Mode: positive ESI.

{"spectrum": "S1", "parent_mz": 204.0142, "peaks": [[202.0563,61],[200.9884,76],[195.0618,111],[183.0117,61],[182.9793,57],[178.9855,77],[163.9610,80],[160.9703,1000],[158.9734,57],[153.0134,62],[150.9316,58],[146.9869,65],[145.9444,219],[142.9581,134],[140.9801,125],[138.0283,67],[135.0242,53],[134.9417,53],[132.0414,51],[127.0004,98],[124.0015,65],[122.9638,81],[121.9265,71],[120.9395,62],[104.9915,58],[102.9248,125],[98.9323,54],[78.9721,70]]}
Likely inorganic or metal-containing ion. This scan alone may not settle the call. (p = 0.78). It comes off at 10.0 min.

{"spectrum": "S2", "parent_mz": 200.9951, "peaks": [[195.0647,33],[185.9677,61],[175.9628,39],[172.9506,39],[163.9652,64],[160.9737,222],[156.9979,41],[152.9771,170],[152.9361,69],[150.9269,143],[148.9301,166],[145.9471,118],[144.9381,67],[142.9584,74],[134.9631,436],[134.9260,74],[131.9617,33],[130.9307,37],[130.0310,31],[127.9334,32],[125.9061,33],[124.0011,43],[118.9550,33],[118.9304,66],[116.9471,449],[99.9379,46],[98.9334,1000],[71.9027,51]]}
Likely inorganic or metal-containing ion. This scan alone may not settle the call. (p = 0.78). It comes off at 10.0 min.

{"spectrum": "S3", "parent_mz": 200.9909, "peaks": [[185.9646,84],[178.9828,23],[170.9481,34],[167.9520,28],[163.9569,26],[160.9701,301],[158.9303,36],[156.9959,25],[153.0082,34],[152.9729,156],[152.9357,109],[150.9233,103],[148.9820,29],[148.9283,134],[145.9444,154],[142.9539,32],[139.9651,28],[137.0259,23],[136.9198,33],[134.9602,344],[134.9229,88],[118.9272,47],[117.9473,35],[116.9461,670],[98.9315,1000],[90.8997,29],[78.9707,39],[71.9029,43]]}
Likely inorganic or metal-containing ion. (p = 0.80). It comes off at 9.9 min.

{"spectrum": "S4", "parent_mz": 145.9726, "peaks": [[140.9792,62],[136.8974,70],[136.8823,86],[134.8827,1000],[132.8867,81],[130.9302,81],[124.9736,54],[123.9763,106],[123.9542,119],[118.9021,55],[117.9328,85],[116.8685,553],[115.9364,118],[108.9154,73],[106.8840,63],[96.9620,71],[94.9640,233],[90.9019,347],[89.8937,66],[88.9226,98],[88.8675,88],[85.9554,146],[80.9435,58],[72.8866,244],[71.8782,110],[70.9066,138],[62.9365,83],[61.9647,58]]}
Likely inorganic or metal-containing ion. (p = 0.80). It comes off at 9.8 min.

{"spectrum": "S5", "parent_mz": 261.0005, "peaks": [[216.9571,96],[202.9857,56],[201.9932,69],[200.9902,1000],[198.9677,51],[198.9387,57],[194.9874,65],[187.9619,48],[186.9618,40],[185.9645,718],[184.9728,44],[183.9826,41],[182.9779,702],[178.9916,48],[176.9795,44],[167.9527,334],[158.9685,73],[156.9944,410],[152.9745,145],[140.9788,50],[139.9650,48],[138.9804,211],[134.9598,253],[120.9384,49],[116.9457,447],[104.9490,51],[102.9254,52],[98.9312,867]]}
Likely inorganic or metal-containing ion. (p = 0.80). It comes off at 10.0 min.

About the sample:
Sample origin: Pseudomonas fluorescens
Acquired on: impact HD
Extract: 50% methanol in water
Material: ground coffee culture extract
Time: day 0
Data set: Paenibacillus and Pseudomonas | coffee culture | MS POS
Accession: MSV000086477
